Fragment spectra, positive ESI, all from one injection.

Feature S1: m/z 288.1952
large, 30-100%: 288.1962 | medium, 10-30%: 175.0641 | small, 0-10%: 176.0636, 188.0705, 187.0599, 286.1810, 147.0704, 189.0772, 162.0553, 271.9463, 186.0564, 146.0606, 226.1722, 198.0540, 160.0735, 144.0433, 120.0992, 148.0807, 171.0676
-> Ion formula C18H26NO2+; adduct and structure open. A better scan would help confirm this. Elutes at 10.8 min.

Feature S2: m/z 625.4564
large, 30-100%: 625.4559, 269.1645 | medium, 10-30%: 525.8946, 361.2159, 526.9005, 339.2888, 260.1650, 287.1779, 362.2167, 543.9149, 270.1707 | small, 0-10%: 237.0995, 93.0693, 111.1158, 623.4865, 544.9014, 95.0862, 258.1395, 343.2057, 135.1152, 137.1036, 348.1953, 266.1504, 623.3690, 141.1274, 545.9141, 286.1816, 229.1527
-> Fragments with one fitting formula: 141.1274 C9H17O+, 111.1158 C8H15+, 93.0693 C7H9+. No confident formula. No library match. Elutes at 10.4 min.

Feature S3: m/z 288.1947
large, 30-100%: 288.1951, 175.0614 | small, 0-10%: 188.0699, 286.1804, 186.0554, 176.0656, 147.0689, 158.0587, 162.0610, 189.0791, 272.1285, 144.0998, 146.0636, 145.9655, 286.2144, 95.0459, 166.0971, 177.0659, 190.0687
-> Ion formula C18H26NO2+; adduct and structure open. A better scan would help confirm this. (p = 0.90). Elutes at 10.8 min.
Annotated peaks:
288.1951 C18H26NO2+ (precursor)
188.0699 C11H10NO2+ (C7H16 lost)
175.0614 C10H9NO2+•
158.0587 C10H8NO+ (C8H18O lost)

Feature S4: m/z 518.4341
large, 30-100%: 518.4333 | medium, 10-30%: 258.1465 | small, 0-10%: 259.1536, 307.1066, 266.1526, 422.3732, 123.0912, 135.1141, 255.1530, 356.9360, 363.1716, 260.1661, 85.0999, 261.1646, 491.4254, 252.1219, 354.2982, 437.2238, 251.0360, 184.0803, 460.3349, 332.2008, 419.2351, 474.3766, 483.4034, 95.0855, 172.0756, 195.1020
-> Fragments with one fitting formula: 123.0912 C7H11N2+, 95.0855 C7H11+. No confident formula. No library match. Elutes at 10.5 min.

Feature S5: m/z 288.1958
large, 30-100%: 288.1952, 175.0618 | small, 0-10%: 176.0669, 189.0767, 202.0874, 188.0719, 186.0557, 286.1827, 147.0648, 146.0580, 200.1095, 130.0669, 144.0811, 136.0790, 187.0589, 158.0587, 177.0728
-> Ion formula C18H26NO2+; adduct and structure open. A better scan would help confirm this. (p = 0.94). Elutes at 10.1 min.
Annotated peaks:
288.1952 C18H26NO2+ (precursor)
189.0767 C11H11NO2+•
175.0618 C10H9NO2+•
158.0587 C10H8NO+ (C8H18O lost)
144.0811 C10H10N+ (C8H16O2 lost)

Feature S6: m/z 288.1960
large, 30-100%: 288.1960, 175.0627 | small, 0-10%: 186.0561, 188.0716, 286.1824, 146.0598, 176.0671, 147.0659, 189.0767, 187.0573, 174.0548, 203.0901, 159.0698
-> Ion formula C18H26NO2+; adduct and structure open. A better scan would help confirm this. (p = 0.95). Elutes at 10.2 min.
Annotated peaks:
288.1960 C18H26NO2+ (precursor)
175.0627 C10H9NO2+•
174.0548 C10H8NO2+ (C8H18 lost)
146.0598 C9H8NO+ (C9H18O lost)

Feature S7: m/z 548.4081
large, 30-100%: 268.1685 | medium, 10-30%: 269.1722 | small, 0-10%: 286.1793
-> Tentative composition C36H54NO3+. (p = 0.50). Elutes at 10.4 min.
Annotated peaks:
286.1793 C18H24NO2+
268.1685 C18H22NO+

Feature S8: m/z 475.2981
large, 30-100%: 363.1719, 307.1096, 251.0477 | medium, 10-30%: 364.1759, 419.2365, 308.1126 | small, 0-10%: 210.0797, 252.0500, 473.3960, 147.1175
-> Ion C28H44O4P+, likely [M+H]+ of C28H43O4P; structure open. Likely class: Organic phosphoric acids and derivatives. (p = 0.88). Elutes at 10.2 min.
Chance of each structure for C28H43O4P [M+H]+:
0.30 bis(2,4-ditert-butylphenyl) hydrogen phosphate, CC(C)(C)c1ccc(OP(=O)(O)Oc2ccc(C(C)(C)C)cc2C(C)(C)C)c(C(C)(C)C)c1
0.07 bis(2,6-ditert-butylphenyl) hydrogen phosphate, CC(C)(C)c1cccc(C(C)(C)C)c1OP(=O)(O)Oc1c(C(C)(C)C)cccc1C(C)(C)C
0.04 CC(C)(C)CC(C)(C)c1ccc(OP(=O)(O)Oc2ccc(C(C)(C)CC(C)(C)C)cc2)cc1
0.03 bis(3,5-ditert-butylphenyl) hydrogen phosphate, CC(C)(C)c1cc(OP(=O)(O)Oc2cc(C(C)(C)C)cc(C(C)(C)C)c2)cc(C(C)(C)C)c1
0.56 none of these
Annotated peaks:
363.1719 C20H28O4P+ (C8H16 lost)
307.1096 C16H20O4P+ (C12H24 lost)

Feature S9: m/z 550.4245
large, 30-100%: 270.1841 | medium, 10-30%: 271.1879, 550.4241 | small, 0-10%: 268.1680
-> Tentative composition C36H56NO3+. (p = 0.53). Elutes at 10.3 min.
Chance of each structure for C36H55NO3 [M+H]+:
0.11 CCCCCC=CCC=CCCCCCCCC(=O)OCCCCCCCCCc1cc(=O)c2ccccc2[nH]1 (in silico)
0.89 none of these
Annotated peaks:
550.4241 C36H56NO3+ (precursor)
270.1841 C18H24NO+
268.1680 C18H22NO+

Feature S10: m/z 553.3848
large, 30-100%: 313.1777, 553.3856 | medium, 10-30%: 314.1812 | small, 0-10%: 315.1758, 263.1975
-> Tentative composition C30H58NaO5S+. Another ion of the same compound would help confirm this. Elutes at 10.7 min.

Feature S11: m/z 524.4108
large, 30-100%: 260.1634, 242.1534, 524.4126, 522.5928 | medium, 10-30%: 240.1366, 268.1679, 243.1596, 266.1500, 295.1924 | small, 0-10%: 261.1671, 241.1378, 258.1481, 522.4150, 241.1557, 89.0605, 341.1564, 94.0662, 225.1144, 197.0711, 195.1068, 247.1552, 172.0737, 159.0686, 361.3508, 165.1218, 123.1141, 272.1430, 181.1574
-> Tentative composition C34H54NO3+. A better scan would help confirm this. (p = 0.50). Elutes at 10.4 min.
Annotated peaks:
524.4126 C34H54NO3+ (precursor)
295.1924 C20H25NO+•
272.1430 C20H18N+
268.1679 C18H22NO+
260.1634 C16H22NO2+
258.1481 C16H20NO2+
242.1534 C16H20NO+
240.1366 C16H18NO+
181.1574 C12H21O+

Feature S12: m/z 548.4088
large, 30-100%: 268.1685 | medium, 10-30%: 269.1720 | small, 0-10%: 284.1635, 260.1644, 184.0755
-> Tentative composition C36H54NO3+. (p = 0.50). Elutes at 10.4 min.
Annotated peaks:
284.1635 C18H22NO2+
268.1685 C18H22NO+
260.1644 C16H22NO2+
184.0755 C12H10NO+

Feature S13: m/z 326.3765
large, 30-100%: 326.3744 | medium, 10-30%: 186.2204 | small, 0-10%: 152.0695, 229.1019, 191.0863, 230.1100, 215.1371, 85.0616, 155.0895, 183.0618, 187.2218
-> Formula candidates: C22H48N+ (23% of fragment height). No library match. Elutes at 10.8 min.

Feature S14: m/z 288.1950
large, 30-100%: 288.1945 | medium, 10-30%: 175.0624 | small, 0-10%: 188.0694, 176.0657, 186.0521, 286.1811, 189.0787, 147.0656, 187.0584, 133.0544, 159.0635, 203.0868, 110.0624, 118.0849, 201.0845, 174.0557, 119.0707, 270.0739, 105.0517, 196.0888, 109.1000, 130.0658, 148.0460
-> Ion formula C18H26NO2+; adduct and structure open. Likely class: Quinolines and derivatives. A better scan would help confirm this. (p = 0.98). Elutes at 10.5 min.
Annotated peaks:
288.1945 C18H26NO2+ (precursor)
188.0694 C11H10NO2+ (C7H16 lost)
175.0624 C10H9NO2+•
118.0849 C5H12NO2+ (C13H14 lost)
109.1000 C8H13+ (C10H13NO2 lost)

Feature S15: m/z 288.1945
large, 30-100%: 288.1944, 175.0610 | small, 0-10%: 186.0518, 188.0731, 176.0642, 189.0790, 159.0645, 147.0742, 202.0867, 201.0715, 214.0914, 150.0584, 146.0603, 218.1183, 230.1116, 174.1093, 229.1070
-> Ion formula C18H26NO2+; adduct and structure open. A better scan would help confirm this. Elutes at 10.5 min.

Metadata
Organism or sample type: Pseudomonas aeruginosa
Acquired on: impact
Preparation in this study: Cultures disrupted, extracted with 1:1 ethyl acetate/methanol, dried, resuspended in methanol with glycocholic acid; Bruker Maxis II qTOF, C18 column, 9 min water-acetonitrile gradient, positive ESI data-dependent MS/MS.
Setting: static 24-well plate, 37 C
Porcine gastric mucin % w/v: 1
Medium: ASMDM artificial sputum medium
Strain: PAO1
Time: 72 h
Title: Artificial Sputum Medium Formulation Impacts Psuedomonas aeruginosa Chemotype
Tags: artificial sputum medium, ASM, Biofilm
